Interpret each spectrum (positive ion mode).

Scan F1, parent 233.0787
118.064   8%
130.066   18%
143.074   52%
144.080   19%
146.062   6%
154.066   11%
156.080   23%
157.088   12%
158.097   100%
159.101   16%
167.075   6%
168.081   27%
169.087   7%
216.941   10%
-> Ion formula probably C11H14NaO4+. Another ion of the same compound would help confirm this. Some main peaks are unassigned, so the spectrum may be mixed. RT 107 s.

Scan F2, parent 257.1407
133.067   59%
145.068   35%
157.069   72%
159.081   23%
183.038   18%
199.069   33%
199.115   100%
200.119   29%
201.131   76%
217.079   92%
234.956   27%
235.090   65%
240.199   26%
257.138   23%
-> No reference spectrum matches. No confident formula. RT 181 s.

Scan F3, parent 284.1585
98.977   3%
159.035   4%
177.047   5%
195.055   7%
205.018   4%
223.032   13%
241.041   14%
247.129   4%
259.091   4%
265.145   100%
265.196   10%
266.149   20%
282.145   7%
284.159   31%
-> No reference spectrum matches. Candidate ion formulas, none certain: C13H22N3O4+, score 0.27. RT 172 s.

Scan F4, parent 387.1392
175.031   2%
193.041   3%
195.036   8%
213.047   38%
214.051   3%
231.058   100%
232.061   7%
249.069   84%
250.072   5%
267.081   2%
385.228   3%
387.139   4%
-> Likely metal adduct ion. RT 178 s.

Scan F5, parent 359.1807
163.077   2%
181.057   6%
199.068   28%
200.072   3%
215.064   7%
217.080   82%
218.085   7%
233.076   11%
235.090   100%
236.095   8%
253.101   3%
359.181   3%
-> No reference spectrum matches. No confident formula. RT 183 s.

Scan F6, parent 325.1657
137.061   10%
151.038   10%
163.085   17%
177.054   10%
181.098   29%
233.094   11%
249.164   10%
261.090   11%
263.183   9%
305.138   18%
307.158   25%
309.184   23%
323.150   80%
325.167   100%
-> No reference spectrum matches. Candidate ion formulas, none certain: C18H21N4O2+, score 0.37. Mass differences fit H2O to 307.158. RT 166 s.

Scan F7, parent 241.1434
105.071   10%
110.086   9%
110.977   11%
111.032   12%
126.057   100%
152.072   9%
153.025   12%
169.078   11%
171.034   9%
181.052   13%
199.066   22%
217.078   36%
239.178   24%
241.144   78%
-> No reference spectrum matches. No confident formula. RT 158 s.

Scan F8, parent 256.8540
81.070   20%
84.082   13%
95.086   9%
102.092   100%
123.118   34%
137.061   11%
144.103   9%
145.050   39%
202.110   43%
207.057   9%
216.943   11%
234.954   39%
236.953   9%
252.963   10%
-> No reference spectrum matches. No confident formula. RT 163 s.

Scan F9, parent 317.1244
105.034   40% <C7H5O+>
149.061   100% <C9H9O2+>
150.064   12%
152.048   6%
153.055   7% <C8H9O3+>
167.072   15% <C9H11O3+>
178.063   13%
182.059   21%
185.082   7% <C9H13O4+>
194.057   32%
195.065   7% <C10H11O4+>
197.081   20% <C10H13O4+>
209.082   9% <C11H13O4+>
263.094   6% <C14H15O5+ loss of 3 H2O>
-> Ion formula probably C14H21O8+. The call may need more than this one scan. RT 148 s.

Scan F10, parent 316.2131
81.071   6% <C6H9+>
84.082   8% <C5H10N+>
102.092   71% <C5H12NO+>
103.094   4%
105.034   42% <C7H5O+>
106.038   4%
115.038   8% <C5H7O3+>
123.117   30% <C9H15+>
128.108   7% <C7H14NO+>
149.060   100% <C9H9O2+>
150.064   14%
225.104   6%
259.113   3%
316.214   16% <precursor>
-> Ion C16H30NO5+, likely [M+H]+ of C16H29NO5; structure open. Likely class: Fatty Acyls. RT 138 s.
Possible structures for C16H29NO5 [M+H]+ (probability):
COC(=O)CCC(=O)OCCN1C(C)(C)CC(O)CC1(C)C: 21%
COC(=O)CCC(=O)OC1CC(C)(C)N(CCO)C(C)(C)C1 (in silico): 6%
not listed: 73%

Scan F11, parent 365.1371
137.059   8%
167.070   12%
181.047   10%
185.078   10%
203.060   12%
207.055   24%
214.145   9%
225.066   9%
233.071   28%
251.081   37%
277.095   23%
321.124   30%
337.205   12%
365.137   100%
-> The ion is C20H22NaO5+. Another ion of the same compound would help confirm this. RT 124 s.

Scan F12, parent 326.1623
105.033   6% <C7H5O+>
107.050   14% <C7H7O+>
136.066   4%
137.063   5%
148.063   27% <C6H6N5+>
151.040   9%
181.053   4%
185.081   5% <C10H9N4+>
220.120   100% <C10H14N5O+>
221.124   7%
227.026   4%
261.030   14%
280.168   7%
326.164   19% <precursor>
-> Ion formula probably C17H20N5O2+. RT 118 s.
Possible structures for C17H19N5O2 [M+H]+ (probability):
4-[[[9-(oxan-2-yl)purin-6-yl]amino]methyl]phenol, Oc1ccc(CNc2ncnc3c2ncn3C2CCCCO2)cc1: 43%
2-[[[9-(oxan-2-yl)purin-6-yl]amino]methyl]phenol, Oc1ccccc1CNc1ncnc2c1ncn2C1CCCCO1: 3%
not listed: 54%

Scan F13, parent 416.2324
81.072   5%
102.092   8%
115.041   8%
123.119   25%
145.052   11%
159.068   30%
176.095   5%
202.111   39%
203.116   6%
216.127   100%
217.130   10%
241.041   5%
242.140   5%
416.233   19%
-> Ion formula probably C20H34NO8+. This scan alone may not settle the call. Some main peaks are unassigned, so the spectrum may be mixed. RT 175 s.

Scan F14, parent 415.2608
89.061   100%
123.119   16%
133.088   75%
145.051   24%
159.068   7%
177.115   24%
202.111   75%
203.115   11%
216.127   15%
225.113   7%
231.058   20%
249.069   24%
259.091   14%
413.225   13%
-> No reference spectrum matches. No confident formula. Low-mass fragments fit 123.119 C9H15+, 89.061 C4H9O2+. RT 178 s.

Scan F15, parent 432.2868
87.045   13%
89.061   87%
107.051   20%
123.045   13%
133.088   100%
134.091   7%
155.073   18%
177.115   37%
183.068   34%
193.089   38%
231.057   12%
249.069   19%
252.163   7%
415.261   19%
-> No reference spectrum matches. No confident formula. Mass differences fit NH3 to 415.261. Low-mass fragments fit 89.061 C4H9O2+, 87.045 C4H7O2+. RT 177 s.

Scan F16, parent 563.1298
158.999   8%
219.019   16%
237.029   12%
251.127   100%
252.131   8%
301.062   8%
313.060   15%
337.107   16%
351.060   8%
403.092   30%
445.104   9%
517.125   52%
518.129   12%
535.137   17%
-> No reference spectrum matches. No confident formula. Mass differences fit CO to 535.137, CH2O2 to 517.125. RT 147 s.

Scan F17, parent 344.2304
89.060   100% <C4H9O2+>
105.034   67% <C7H5O+>
133.087   96% <C6H13O3+>
153.056   37% <C8H9O3+>
154.064   26%
163.076   81% <C10H11O2+>
185.083   45% <C9H13O4+>
199.067   17%
217.075   18%
225.047   22%
231.057   19%
243.055   35%
261.068   54%
327.204   19% <C14H31O8+ loss of NH3>
-> [M+NH4]+ of C14H30O8, probably heptaethylene glycol, OCCOCCOCCOCCOCCOCCOCCO. RT 152 s.
Possible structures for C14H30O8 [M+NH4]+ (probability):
heptaethylene glycol, OCCOCCOCCOCCOCCOCCOCCO: 72%
not listed: 28%

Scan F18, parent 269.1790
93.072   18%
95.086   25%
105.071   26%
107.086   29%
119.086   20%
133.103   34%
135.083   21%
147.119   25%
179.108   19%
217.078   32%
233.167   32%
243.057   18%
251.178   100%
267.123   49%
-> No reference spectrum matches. No confident formula. Low-mass fragments fit 107.086 C8H11+, 95.086 C7H11+, 93.072 C7H9+. RT 159 s.

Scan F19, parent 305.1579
137.060   10% <C8H9O2+>
138.064   1%
185.052   1%
203.060   2%
217.079   1%
221.072   1%
235.052   1%
305.158   100% <precursor>
-> [M+Na]+ of C12H26O7, probably Hexaethylene glycol, OCCOCCOCCOCCOCCOCCO. Another ion of the same compound would help confirm this. RT 124 s.

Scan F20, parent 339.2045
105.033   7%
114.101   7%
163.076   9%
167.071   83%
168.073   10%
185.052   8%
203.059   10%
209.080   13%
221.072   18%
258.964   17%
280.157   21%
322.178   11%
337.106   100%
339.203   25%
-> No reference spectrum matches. No confident formula. Mass differences fit NH3 to 322.178. Low-mass fragments fit 114.101 C5H12N3+. RT 119 s.

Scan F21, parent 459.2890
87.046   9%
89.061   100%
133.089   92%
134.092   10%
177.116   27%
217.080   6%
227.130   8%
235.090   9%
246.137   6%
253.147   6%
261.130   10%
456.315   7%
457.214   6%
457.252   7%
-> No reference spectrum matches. No confident formula. Low-mass fragments fit 89.061 C4H9O2+, 87.046 C4H7O2+. RT 185 s.

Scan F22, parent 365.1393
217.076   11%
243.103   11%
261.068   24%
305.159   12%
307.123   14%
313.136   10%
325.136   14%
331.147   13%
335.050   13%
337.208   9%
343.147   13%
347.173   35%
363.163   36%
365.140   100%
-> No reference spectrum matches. No confident formula. RT 160 s.

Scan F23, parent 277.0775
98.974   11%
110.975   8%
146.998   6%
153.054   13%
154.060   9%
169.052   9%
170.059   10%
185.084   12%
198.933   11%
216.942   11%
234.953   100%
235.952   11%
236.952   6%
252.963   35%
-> Ion formula probably C12H13N4O2S+. This scan alone may not settle the call. Some main peaks are unassigned, so the spectrum may be mixed. RT 143 s.

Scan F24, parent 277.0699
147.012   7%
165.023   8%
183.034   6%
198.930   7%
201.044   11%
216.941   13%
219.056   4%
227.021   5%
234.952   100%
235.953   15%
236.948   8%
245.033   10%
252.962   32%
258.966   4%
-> Likely inorganic or metal-containing ion. RT 120 s.

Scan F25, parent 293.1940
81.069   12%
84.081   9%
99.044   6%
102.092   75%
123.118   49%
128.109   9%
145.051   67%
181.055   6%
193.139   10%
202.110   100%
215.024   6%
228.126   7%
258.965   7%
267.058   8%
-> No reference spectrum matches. No confident formula. Low-mass fragments fit 123.118 C9H15+, 84.081 C5H10N+. RT 158 s.

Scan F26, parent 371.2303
70.065   8%
89.061   100% <C4H9O2+>
105.033   10% <C7H5O+>
121.066   34% <C8H9O+>
122.068   10%
133.087   67% <C6H13O3+>
149.061   18% <C9H9O2+>
162.059   8%
177.115   17%
179.110   17%
181.054   11%
285.099   12%
369.157   13%
369.203   38%
-> Tentatively Octaethylene glycol, OCCOCCOCCOCCOCCOCCOCCOCCO (C16H34O9, [M+H]+). This scan alone may not settle the call. RT 167 s.
Possible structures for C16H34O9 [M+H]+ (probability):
Octaethylene glycol, OCCOCCOCCOCCOCCOCCOCCOCCO: 64%
not listed: 36%

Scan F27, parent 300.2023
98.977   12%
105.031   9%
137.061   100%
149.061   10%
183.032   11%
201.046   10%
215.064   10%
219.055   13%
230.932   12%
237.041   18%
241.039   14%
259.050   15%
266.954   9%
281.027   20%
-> Ion formula probably C12H30NO7+. This scan alone may not settle the call. Some main peaks are unassigned, so the spectrum may be mixed. RT 111 s.

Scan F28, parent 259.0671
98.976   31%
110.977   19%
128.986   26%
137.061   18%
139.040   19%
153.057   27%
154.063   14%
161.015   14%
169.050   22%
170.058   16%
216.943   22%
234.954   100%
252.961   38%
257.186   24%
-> Likely calcium adduct ion: CaC8H17N3O2S+. RT 149 s.

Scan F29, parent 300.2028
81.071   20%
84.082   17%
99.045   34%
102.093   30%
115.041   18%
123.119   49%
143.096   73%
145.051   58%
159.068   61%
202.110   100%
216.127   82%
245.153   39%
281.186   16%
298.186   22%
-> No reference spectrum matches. No confident formula. Low-mass fragments fit 123.119 C9H15+, 84.082 C5H10N+, 81.071 C6H9+. RT 170 s.

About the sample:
Species: Homo sapiens
Mass spectrometer: impact
Study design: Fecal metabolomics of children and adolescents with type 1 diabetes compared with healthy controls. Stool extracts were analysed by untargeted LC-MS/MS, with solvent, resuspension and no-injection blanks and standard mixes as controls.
Sample metadata: method: C18 reverse phase, positive ESI, Bruker Maxis Impact; extract: methanol-water (1:1); material: feces; clinical group: healthy
Project: SEED Grants - - Fecal
